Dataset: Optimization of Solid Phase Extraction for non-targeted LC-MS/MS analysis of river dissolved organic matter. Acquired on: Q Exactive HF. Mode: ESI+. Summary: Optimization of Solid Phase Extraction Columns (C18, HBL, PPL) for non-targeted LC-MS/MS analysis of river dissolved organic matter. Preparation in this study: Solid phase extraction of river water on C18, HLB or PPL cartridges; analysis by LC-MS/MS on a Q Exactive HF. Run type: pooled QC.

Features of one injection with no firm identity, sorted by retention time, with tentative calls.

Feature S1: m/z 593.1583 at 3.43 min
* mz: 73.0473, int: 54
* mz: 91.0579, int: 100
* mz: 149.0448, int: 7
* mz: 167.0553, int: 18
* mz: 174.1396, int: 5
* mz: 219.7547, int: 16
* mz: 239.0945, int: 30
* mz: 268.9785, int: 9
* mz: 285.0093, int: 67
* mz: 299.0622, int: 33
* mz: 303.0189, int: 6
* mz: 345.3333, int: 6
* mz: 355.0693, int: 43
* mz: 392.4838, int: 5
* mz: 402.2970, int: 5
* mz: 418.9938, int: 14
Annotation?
Likely siloxane background ion. (p = 0.95)

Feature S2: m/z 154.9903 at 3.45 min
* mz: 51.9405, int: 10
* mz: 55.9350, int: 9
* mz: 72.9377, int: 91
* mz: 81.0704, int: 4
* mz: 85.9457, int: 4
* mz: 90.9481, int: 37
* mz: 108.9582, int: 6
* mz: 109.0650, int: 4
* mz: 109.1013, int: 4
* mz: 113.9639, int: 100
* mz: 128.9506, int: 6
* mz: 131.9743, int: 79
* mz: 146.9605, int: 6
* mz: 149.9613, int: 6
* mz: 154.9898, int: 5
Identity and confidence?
Likely inorganic or metal-containing ion. (p = 0.80)

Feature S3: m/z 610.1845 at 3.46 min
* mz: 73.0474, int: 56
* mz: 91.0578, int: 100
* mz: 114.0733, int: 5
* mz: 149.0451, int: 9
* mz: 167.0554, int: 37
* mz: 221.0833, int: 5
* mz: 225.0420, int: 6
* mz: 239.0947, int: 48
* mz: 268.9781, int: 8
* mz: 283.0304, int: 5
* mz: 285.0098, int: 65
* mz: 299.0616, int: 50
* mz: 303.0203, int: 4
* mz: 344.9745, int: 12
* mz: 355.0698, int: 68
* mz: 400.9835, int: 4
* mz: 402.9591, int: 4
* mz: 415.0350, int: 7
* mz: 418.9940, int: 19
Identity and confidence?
Likely siloxane background ion. (p = 0.95)

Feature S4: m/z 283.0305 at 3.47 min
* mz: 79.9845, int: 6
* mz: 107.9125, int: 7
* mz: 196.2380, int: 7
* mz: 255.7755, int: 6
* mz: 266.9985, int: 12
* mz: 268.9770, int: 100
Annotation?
Likely inorganic or metal-containing ion. (p = 0.80)

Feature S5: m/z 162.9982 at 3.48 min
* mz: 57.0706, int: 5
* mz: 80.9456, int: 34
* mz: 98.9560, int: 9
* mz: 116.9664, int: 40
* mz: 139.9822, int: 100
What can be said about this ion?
Likely inorganic or metal-containing ion. (p = 0.80)

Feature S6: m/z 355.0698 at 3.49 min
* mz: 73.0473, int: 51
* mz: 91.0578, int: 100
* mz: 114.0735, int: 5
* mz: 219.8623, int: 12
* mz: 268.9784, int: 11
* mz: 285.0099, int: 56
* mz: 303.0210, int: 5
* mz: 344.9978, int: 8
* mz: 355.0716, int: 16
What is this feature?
Likely siloxane background ion. (p = 0.95)

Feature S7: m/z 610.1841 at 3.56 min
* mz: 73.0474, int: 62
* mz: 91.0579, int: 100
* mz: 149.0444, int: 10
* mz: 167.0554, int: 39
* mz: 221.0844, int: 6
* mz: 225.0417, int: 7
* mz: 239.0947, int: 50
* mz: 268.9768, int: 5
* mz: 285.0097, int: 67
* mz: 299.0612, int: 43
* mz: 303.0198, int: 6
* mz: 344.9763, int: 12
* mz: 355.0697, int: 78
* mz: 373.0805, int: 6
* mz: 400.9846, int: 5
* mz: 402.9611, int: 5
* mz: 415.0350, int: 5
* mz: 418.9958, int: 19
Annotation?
Likely siloxane background ion. (p = 0.95)

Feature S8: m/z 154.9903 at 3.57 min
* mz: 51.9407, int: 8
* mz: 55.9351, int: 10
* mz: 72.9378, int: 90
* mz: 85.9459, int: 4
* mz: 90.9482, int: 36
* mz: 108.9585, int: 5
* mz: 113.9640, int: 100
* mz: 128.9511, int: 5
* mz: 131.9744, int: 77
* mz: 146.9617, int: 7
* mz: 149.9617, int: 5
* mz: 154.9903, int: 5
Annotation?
Likely inorganic or metal-containing ion. (p = 0.80)

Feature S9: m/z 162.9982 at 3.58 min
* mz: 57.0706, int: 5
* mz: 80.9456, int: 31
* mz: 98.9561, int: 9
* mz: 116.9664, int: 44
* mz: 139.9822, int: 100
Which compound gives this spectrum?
Likely inorganic or metal-containing ion. (p = 0.80)

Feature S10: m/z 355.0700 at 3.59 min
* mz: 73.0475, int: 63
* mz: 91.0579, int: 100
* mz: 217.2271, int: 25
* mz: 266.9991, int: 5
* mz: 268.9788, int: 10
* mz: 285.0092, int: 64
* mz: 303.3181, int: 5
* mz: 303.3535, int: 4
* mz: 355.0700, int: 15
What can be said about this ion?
Likely siloxane background ion. (p = 0.95)

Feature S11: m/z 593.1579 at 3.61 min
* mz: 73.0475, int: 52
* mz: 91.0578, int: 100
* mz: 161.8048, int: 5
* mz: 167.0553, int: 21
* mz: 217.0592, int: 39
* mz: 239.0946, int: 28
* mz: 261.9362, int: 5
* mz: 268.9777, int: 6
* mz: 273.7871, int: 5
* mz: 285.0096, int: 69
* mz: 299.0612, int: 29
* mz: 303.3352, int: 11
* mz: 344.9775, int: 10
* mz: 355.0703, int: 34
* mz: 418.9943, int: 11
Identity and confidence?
Likely siloxane background ion. (p = 0.95)

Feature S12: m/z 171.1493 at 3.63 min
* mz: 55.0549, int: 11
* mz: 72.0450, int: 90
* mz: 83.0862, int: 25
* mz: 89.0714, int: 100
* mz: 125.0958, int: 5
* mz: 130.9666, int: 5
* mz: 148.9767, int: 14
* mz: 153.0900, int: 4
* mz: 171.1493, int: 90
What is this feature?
C9H19N2O+; most likely C9H18N2O as [M+H]+. No structure assigned. (p = 0.90).
Peak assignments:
  55.0549: C4H7+
  72.0450: C3H6NO+
  83.0862: C6H11+
  89.0714: C3H9N2O+
  125.0958: C8H13O+
  171.1493: C9H19N2O+ precursor
Ranked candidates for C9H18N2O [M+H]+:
  3-Cyclohexyl-1,1-dimethylurea, CN(C)C(=O)NC1CCCCC1 (0.24)
  something else (0.76)

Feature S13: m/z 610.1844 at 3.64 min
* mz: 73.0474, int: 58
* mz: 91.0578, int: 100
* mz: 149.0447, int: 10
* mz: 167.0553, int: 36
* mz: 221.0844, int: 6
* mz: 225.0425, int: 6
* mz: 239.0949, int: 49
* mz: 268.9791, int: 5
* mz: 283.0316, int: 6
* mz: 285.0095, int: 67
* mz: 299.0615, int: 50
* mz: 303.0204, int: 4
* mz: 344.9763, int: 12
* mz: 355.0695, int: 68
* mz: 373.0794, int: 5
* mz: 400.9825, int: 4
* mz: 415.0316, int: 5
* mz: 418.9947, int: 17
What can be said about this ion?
Likely siloxane background ion. (p = 0.95)

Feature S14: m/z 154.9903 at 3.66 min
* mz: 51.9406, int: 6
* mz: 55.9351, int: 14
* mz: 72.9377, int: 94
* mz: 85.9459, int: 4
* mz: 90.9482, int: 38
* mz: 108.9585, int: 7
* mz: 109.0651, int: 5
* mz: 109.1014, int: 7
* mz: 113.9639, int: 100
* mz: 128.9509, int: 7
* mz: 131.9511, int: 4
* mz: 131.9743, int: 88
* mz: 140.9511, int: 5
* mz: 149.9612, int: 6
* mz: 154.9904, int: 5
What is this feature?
Likely inorganic or metal-containing ion. (p = 0.80)

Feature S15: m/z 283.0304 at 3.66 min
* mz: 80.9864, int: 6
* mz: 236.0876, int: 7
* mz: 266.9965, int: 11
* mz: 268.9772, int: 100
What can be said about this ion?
Likely inorganic or metal-containing ion. (p = 0.65)

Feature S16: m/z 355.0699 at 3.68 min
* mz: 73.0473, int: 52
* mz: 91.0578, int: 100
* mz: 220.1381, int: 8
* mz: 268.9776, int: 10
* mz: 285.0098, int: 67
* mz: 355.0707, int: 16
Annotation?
Likely siloxane background ion. (p = 0.95)

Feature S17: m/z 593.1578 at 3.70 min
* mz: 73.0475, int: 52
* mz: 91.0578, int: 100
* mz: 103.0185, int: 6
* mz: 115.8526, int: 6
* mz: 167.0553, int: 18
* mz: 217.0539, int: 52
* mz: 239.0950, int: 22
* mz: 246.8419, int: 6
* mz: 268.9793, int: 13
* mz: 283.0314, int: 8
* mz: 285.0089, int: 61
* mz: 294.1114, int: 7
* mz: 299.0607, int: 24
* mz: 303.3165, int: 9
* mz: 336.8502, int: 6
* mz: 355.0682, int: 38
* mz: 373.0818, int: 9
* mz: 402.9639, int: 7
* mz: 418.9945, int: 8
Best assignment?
Likely siloxane background ion. (p = 0.95)

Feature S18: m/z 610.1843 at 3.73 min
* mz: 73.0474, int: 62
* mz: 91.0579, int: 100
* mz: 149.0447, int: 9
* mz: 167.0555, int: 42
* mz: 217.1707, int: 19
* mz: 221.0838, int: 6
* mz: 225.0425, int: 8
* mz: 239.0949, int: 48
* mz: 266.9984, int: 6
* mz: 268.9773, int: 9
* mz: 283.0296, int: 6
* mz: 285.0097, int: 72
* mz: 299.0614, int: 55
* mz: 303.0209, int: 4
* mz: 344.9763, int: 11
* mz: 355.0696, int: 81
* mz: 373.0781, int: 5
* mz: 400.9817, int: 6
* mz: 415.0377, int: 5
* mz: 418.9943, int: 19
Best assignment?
Likely siloxane background ion. (p = 0.95)

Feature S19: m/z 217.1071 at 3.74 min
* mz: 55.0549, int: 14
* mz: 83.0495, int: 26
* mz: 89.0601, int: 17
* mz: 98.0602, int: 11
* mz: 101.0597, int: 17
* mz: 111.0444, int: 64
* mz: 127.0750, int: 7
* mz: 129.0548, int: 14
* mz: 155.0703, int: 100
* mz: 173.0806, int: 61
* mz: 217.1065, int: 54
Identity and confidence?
[M+H]+ of C10H16O5; best candidate, uncertain: Lactone G (AA-DEG), O=C1CCCCC(=O)OCCOCCO1. (p = 0.61).
Peak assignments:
  55.0549: C4H7+
  83.0495: C5H7O+
  89.0601: C4H9O2+
  101.0597: C5H9O2+
  111.0444: C6H7O2+
  127.0750: C7H11O2+
  129.0548: C6H9O3+
  155.0703: C8H11O3+
  173.0806: C8H13O4+
  217.1065: C10H17O5+ precursor
Ranked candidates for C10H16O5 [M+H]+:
  Lactone G (AA-DEG), O=C1CCCCC(=O)OCCOCCO1 (0.61)
  something else (0.39)
